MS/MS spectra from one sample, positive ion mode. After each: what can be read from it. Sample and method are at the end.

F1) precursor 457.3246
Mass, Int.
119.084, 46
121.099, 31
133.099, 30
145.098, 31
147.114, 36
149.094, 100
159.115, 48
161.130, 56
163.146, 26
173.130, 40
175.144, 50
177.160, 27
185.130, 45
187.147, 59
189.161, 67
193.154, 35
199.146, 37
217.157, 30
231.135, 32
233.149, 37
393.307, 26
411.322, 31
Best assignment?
Mass differences fit CH2O2 + H2O to 393.307. No confident formula. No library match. It comes off at 6.4 min.

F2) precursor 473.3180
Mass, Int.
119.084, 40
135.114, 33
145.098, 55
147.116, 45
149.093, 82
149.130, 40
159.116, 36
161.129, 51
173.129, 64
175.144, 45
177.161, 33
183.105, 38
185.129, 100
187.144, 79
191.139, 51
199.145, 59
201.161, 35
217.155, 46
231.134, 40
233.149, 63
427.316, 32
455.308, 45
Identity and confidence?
Mass differences fit H2O to 455.308. No confident formula. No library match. It comes off at 5.6 min.

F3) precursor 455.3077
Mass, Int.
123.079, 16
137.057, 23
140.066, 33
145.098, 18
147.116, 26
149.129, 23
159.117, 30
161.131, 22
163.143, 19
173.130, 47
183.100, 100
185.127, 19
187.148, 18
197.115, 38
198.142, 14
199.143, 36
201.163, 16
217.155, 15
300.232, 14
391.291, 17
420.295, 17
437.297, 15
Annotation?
Mass differences fit H2O to 437.297, CH2O2 + H2O to 391.291. Low-mass fragments fit 163.143 C7H19N2O2+, 159.117 C12H15+. No confident formula. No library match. It comes off at 5.6 min.

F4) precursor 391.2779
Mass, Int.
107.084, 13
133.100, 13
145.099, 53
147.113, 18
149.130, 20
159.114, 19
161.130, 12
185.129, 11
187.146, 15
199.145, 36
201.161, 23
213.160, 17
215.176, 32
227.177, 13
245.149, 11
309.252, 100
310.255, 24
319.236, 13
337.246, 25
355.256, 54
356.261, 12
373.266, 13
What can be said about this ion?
Mass differences fit H2O to 373.266, 2 H2O to 355.256, 3 H2O to 337.246. No confident formula. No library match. It comes off at 5.7 min.

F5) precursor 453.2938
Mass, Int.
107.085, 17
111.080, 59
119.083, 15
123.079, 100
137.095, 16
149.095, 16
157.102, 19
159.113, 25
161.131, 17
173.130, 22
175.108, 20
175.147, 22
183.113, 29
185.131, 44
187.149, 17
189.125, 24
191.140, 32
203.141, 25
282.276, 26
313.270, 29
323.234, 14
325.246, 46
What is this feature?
Low-mass fragments fit 157.102 C12H13+, 107.085 C8H11+. No confident formula. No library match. It comes off at 6.3 min.

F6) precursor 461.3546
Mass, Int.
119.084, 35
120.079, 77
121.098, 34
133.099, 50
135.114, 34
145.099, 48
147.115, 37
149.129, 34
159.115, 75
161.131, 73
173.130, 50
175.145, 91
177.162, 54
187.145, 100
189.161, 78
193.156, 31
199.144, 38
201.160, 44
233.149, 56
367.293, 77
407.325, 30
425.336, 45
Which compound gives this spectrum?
Mass differences fit 3 H2O to 407.325. No confident formula. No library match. It comes off at 6.1 min.

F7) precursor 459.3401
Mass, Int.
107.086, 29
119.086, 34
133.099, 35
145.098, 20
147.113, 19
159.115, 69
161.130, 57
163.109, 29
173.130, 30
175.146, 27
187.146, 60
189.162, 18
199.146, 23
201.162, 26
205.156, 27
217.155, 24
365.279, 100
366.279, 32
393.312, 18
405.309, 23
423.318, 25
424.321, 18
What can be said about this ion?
Mass differences fit 2 H2O to 423.318, 3 H2O to 405.309. Low-mass fragments fit 119.086 C9H11+, 107.086 C8H11+. No confident formula. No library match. It comes off at 6.4 min.

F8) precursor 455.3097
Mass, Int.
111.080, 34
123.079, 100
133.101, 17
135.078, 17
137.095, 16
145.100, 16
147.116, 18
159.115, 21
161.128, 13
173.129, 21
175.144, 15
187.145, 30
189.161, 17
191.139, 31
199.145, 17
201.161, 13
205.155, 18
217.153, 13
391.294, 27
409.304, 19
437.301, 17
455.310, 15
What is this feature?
Mass differences fit H2O to 437.301, CH2O2 to 409.304, CH2O2 + H2O to 391.294. Low-mass fragments fit 133.101 C10H13+. No confident formula. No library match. It comes off at 6.3 min.

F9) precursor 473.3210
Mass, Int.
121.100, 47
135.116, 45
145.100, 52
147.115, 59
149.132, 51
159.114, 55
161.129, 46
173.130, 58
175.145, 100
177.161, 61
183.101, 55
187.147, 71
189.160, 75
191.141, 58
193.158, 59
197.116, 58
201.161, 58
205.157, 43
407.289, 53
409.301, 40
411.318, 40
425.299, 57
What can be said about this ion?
No confident formula. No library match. It comes off at 6.4 min.

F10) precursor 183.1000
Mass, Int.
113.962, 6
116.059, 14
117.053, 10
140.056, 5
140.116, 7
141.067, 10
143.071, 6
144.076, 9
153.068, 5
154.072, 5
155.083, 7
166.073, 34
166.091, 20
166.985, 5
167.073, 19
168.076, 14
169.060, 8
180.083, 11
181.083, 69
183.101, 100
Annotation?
Tentative composition C13H12N+. The selected precursor is its M+1 isotope peak. It comes off at 5.3 min.

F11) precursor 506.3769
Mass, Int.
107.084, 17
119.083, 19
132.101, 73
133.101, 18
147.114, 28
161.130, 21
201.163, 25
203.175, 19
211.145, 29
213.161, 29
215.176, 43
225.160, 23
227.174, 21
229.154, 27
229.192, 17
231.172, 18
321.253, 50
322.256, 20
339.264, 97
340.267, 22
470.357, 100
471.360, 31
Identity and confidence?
Mass differences fit 2 H2O to 470.357. Low-mass fragments fit 133.101 C10H13+. No confident formula. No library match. It comes off at 6.2 min.

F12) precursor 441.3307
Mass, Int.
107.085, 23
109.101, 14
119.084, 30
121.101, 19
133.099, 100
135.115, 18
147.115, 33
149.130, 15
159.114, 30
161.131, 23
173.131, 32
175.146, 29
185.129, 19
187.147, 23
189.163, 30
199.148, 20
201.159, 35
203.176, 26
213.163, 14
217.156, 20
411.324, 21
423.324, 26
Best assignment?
Low-mass fragments fit 121.101 C9H13+, 109.101 C8H13+, 107.085 C8H11+. No confident formula. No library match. It comes off at 6.4 min.

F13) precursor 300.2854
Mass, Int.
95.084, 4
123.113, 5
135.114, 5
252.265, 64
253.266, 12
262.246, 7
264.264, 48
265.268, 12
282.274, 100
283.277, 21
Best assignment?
Mass differences fit H2O to 282.274, 2 H2O to 264.264. No confident formula. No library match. It comes off at 6.0 min.

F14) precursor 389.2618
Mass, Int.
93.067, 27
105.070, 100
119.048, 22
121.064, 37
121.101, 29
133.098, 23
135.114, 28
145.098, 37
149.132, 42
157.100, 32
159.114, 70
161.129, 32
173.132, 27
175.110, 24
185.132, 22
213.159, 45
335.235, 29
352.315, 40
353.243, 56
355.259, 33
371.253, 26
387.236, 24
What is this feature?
Mass differences fit H2O to 371.253, 2 H2O to 353.243. Low-mass fragments fit 149.132 C11H17+, 121.101 C9H13+, 105.070 C8H9+. No confident formula. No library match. It comes off at 5.5 min.

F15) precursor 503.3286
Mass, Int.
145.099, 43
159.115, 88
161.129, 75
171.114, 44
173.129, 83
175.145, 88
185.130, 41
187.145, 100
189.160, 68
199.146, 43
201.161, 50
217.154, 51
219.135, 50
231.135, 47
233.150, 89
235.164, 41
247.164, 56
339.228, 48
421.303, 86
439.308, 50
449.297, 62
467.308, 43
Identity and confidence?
Mass differences fit 2 H2O to 467.308, 3 H2O to 449.297. No confident formula. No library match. It comes off at 5.4 min.

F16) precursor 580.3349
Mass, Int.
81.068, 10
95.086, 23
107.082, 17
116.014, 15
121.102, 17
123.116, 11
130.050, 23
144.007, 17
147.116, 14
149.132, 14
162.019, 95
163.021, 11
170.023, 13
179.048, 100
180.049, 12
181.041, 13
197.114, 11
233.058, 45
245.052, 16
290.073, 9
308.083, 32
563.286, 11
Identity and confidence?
Low-mass fragments fit 149.132 C11H17+, 130.050 C5H8NO3+, 121.102 C9H13+, 95.086 C7H11+. No confident formula. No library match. It comes off at 6.3 min.

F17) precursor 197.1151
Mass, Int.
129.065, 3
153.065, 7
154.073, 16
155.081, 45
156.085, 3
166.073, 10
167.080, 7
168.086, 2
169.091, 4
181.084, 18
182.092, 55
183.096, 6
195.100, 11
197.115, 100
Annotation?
Ion formula C14H14N+; adduct and structure open. The selected precursor is its M+1 isotope peak. It comes off at 5.7 min.

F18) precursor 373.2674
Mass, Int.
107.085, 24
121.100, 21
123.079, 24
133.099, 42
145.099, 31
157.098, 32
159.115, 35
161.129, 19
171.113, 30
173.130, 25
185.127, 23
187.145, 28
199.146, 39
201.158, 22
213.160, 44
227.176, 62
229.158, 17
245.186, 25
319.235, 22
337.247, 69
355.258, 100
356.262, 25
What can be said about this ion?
Mass differences fit H2O to 355.258, 2 H2O to 337.247, 3 H2O to 319.235. Formula candidates: C19H37N2O5+, score 0.59. If right, neutral C19H36N2O5, [M+H]+. Under C19H37N2O5+: assigned ions: 355.258 C19H35N2O4+, 337.247 C19H33N2O3+, 245.186 C12H25N2O3+, 229.158 C16H21O+, 227.176 C12H23N2O2+, 213.160 C11H21N2O2+, 201.158 C10H21N2O2+, 199.146 C10H19N2O2+, 187.145 C9H19N2O2+, 173.130 C8H17N2O2+, 171.113 C8H15N2O2+, 161.129 C7H17N2O2+, 157.098 C7H13N2O2+, 107.085 C8H11+. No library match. It comes off at 5.8 min.

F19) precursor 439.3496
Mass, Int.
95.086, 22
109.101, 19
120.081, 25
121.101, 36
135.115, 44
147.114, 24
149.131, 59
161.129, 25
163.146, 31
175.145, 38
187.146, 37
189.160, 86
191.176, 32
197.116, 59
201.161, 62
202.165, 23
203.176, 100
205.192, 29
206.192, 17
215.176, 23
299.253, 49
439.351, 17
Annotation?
Low-mass fragments fit 120.081 C8H10N+, 109.101 C8H13+, 95.086 C7H11+. No confident formula. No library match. It comes off at 6.1 min.

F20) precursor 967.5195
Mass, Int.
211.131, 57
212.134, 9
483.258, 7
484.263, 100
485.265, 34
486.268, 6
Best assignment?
A weak lead: LPS 15:0, C21H42NO9P, [2M+H]+. This ion alone may not settle the call. It comes off at 6.1 min.

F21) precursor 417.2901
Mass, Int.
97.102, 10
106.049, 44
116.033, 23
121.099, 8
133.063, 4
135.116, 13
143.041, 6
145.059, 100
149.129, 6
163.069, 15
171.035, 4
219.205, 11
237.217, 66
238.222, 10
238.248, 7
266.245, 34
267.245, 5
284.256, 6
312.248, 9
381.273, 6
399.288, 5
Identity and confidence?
Low-mass fragments fit 106.049 C3H8NO3+, 97.102 C7H13+. No confident formula. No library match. It comes off at 6.3 min.

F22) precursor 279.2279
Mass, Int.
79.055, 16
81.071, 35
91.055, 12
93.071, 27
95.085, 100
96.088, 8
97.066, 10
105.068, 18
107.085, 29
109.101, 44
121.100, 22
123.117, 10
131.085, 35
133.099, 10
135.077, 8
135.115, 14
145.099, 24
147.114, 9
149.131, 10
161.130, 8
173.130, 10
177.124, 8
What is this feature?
Low-mass fragments fit 79.055 C6H7+. No confident formula. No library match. It comes off at 6.5 min.

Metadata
Organism: Mus musculus
Mass spectrometer: impact
Extract: methanol-water (1:1)
Health: healthy
Method: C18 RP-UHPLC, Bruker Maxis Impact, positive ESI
Material: caecum tissue
Dataset: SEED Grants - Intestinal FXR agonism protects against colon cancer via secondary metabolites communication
Tags: SEED Grants, Mouse, GNPS, Metabolomics
Repository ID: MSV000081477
